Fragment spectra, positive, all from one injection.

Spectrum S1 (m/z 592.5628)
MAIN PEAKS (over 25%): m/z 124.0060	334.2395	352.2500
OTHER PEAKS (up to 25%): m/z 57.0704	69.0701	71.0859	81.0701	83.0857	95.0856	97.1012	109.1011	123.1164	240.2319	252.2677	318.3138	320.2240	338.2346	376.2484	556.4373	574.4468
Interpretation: Best ion formula, uncertain: C38H74NO3+. Some main peaks are unassigned, so the spectrum may be mixed. Retention time: 22.5 min.

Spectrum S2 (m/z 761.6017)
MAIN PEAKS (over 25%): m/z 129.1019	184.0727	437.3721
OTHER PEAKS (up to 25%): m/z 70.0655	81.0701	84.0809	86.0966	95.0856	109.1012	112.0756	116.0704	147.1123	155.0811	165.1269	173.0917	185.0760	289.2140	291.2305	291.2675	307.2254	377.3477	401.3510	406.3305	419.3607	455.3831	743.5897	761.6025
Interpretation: Low-mass fragments fit 147.1123 C6H15N2O2+, 129.1019 C6H13N2O+, 116.0704 C5H10NO2+, 84.0809 C5H10N+. Commonly read as 84.0809 (lysine or pipecolate immonium), though other structures fit. No formula scored well. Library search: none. Retention time: 22.3 min.

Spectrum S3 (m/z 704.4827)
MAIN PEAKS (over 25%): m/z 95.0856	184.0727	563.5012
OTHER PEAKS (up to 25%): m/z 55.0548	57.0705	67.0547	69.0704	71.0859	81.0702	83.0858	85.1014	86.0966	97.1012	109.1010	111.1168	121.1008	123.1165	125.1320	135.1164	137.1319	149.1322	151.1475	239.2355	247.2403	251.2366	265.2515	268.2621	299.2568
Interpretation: A weak lead: PS 31:0, C37H72NO10P, [M+H-H2O]+. Estimated probability 0.69. Retention time: 22.5 min.
Peak assignments: 57.0705: C4H9+; 67.0547: C5H7+; 69.0704: C5H9+; 71.0859: C5H11+; 81.0702: C6H9+; 83.0858: C6H11+; 85.1014: C6H13+; 95.0856: C7H11+; 97.1012: C7H13+; 109.1010: C8H13+; 111.1168: C8H15+; 121.1008: C9H13+; 123.1165: C9H15+; 135.1164: C10H15+; 137.1319: C10H17+; 184.0727: C5H15NO4P+; 265.2515: C18H33O+; 563.5012: C36H67O4+

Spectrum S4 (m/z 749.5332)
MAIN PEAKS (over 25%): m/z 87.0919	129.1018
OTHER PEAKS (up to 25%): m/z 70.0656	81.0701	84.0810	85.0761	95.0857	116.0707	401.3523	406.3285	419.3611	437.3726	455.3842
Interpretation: Low-mass fragments fit 129.1018 C6H13N2O+, 87.0919 C4H11N2+, 84.0810 C5H10N+, 70.0656 C4H8N+. No formula scored well. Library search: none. Retention time: 22.6 min.

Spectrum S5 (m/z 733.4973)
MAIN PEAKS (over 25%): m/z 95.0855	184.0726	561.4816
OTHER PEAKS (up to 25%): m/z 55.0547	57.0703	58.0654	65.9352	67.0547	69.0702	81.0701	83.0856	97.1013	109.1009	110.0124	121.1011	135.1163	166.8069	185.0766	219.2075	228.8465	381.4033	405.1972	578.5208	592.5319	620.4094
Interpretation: Low-mass fragments fit 135.1163 C10H15+, 121.1011 C9H13+, 109.1009 C8H13+, 97.1013 C7H13+, 95.0855 C7H11+, 83.0856 C6H11+, 81.0701 C6H9+, 69.0702 C5H9+, 67.0547 C5H7+, 58.0654 C3H8N+, 57.0703 C4H9+, 55.0547 C4H7+. Tentative formulas, best first: C41H69N2O9+ (score 0.11, explains 87%). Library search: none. Retention time: 22.2 min.

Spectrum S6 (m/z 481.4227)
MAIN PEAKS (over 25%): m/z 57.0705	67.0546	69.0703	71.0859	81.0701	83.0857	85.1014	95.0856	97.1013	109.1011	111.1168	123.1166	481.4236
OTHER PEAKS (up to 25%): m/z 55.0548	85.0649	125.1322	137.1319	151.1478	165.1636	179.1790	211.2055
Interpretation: Best ion formula, uncertain: C30H57O4+. Retention time: 22.4 min.
Peak assignments: 55.0548: C4H7+; 57.0705: C4H9+; 67.0546: C5H7+; 69.0703: C5H9+; 71.0859: C5H11+; 81.0701: C6H9+; 83.0857: C6H11+; 85.0649: C5H9O+; 85.1014: C6H13+; 95.0856: C7H11+; 97.1013: C7H13+; 109.1011: C8H13+; 111.1168: C8H15+; 123.1166: C9H15+; 137.1319: C10H17+; 151.1478: C11H19+; 179.1790: C13H23+; 481.4236: C30H57O4+ precursor

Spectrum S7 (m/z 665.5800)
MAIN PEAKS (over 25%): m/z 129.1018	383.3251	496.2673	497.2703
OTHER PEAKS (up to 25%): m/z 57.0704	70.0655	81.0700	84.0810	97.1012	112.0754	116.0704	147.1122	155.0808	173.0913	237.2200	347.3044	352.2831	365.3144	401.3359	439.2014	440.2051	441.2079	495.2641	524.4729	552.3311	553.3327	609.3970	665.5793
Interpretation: C40H77N2O5+; most likely C40H76N2O5 as [M+H]+. No structure assigned. Class: Carboxylic acids and derivatives. This scan alone may not settle the call. Estimated probability 0.80. Retention time: 22.7 min.
Chance of each structure for C40H76N2O5 [M+H]+: CCCCCCCCCCCCCC(CC(=O)NC(CCCN)C(=O)O)OC(=O)CCCCCCCCCC1CC1CCCCCC: 0.13; CCCCCCC=CCCCCCCCC(=O)OC(CCCCCCCCCC)CCCCCCCC(=O)NC(CCCN)C(=O)O: 0.06; CCCCCCCCCC=CCCCCCCCC(=O)OC(CCCCCCCC)CCCCCCC(=O)NC(CCCN)C(=O)O: 0.05; other: 0.76
Peak assignments: 57.0704: C4H9+; 70.0655: C4H8N+; 84.0810: C5H10N+; 116.0704: C5H10NO2+; 129.1018: C6H13N2O+; 147.1122: C6H15N2O2+; 155.0808: C7H11N2O2+; 173.0913: C7H13N2O3+; 347.3044: C22H39N2O+; 352.2831: C21H38NO3+; 365.3144: C22H41N2O2+; 383.3251: C22H43N2O3+; 401.3359: C22H45N2O4+; 665.5793: C40H77N2O5+ precursor

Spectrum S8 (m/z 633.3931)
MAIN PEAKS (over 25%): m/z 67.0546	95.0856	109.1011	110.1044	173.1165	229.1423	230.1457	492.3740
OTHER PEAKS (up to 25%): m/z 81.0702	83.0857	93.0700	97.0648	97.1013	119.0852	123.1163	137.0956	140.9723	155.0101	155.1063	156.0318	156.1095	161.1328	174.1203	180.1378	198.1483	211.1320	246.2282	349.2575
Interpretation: Low-mass fragments fit 155.1063 C9H15O2+, 137.0956 C9H13O+, 123.1163 C9H15+, 119.0852 C9H11+, 109.1011 C8H13+, 97.1013 C7H13+, 97.0648 C6H9O+, 95.0856 C7H11+, 93.0700 C7H9+, 83.0857 C6H11+, 81.0702 C6H9+, 67.0546 C5H7+. No formula scored well. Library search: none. Retention time: 22.2 min.

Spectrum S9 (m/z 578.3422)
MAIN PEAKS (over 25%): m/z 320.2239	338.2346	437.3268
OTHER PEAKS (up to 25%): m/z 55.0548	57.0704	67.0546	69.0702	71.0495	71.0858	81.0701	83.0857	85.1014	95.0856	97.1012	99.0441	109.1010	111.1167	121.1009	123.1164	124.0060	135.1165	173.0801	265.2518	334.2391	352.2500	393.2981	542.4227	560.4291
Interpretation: Best ion formula, uncertain: C28H53NO9P+. Class: Glycerophospholipids. This scan alone may not settle the call. Estimated probability 0.84. Retention time: 22.7 min.
Peak assignments: 57.0704: C4H9+; 67.0546: C5H7+; 69.0702: C5H9+; 71.0495: C4H7O+; 71.0858: C5H11+; 81.0701: C6H9+; 83.0857: C6H11+; 85.1014: C6H13+; 95.0856: C7H11+; 97.1012: C7H13+; 99.0441: C5H7O2+; 109.1010: C8H13+; 111.1167: C8H15+; 121.1009: C9H13+; 123.1164: C9H15+; 135.1165: C10H15+; 173.0801: C8H13O4+; 265.2518: C18H33O+; 393.2981: C24H41O4+; 437.3268: C26H45O5+

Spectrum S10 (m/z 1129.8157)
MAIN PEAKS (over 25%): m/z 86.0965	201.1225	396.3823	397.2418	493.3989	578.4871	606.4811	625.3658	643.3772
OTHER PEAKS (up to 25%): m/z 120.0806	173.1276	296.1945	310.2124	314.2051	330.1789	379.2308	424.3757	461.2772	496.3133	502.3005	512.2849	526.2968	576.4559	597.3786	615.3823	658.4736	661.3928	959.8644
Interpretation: Low-mass fragments fit 120.0806 C8H10N+, 86.0965 C5H12N+. Commonly read as 86.0965 (leucine or isoleucine immonium), though other structures fit. No formula scored well. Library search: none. Retention time: 22.5 min.

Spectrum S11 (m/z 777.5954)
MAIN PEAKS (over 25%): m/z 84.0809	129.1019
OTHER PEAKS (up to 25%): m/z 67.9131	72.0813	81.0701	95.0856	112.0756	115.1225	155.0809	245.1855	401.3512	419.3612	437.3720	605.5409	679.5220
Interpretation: Low-mass fragments fit 129.1019 C6H13N2O+, 115.1225 C6H15N2+, 84.0809 C5H10N+. Commonly read as 84.0809 (lysine or pipecolate immonium), though other structures fit. No formula scored well. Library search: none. Retention time: 22.4 min.

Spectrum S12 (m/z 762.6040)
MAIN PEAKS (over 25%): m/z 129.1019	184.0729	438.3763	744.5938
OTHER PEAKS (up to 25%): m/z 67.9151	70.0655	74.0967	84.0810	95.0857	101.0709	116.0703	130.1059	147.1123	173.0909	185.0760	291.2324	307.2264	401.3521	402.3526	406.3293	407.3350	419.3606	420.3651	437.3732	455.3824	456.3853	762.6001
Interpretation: Low-mass fragments fit 147.1123 C6H15N2O2+, 129.1019 C6H13N2O+, 116.0703 C5H10NO2+, 84.0810 C5H10N+. Commonly read as 84.0810 (lysine or pipecolate immonium), though other structures fit. No formula scored well. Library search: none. Retention time: 22.2 min.

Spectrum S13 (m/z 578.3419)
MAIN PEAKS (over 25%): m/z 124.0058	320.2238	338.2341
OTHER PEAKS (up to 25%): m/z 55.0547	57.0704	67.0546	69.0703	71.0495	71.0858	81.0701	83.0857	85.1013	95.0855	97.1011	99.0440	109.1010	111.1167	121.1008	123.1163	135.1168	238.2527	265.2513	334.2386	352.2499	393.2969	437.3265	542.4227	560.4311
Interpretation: Ion formula C28H53NO9P+; adduct and structure open. This scan alone may not settle the call. Retention time: 22.1 min.

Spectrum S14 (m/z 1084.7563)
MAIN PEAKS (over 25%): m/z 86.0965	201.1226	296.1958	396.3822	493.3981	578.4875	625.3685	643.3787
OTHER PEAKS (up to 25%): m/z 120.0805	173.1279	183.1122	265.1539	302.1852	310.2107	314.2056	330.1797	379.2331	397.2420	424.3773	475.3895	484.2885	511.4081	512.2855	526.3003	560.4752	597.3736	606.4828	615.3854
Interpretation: Low-mass fragments fit 120.0805 C8H10N+, 86.0965 C5H12N+. Commonly read as 120.0805 (phenylalanine immonium), 86.0965 (leucine or isoleucine immonium), though other structures fit. No formula scored well. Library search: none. Retention time: 22.5 min.

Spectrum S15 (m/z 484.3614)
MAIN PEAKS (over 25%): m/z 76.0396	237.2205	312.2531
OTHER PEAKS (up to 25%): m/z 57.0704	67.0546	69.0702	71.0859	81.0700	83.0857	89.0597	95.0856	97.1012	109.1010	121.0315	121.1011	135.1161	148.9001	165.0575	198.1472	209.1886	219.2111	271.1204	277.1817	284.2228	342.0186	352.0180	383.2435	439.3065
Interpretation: C27H50NO6+; most likely C27H49NO6 as [M+H]+. No structure assigned. Estimated probability 0.77. Retention time: 22.6 min.
Peak assignments: 57.0704: C4H9+; 67.0546: C5H7+; 69.0702: C5H9+; 71.0859: C5H11+; 76.0396: C2H6NO2+; 81.0700: C6H9+; 83.0857: C6H11+; 95.0856: C7H11+; 97.1012: C7H13+; 109.1010: C8H13+; 121.1011: C9H13+; 135.1161: C10H15+; 165.0575: C12H7N+•; 219.2111: C16H27+; 237.2205: C16H29O+; 284.2228: C16H30NO3+; 312.2531: C18H34NO3+; 383.2435: C21H35O6+; 439.3065: C25H43O6+ loss of C2H7N

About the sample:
Species: Vibrio lentus
Acquired on: Q Exactive Plus
Preparation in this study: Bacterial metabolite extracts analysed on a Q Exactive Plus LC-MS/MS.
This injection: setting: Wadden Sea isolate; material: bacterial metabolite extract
Data set: microbeMASST submission MPI Bremen
Repository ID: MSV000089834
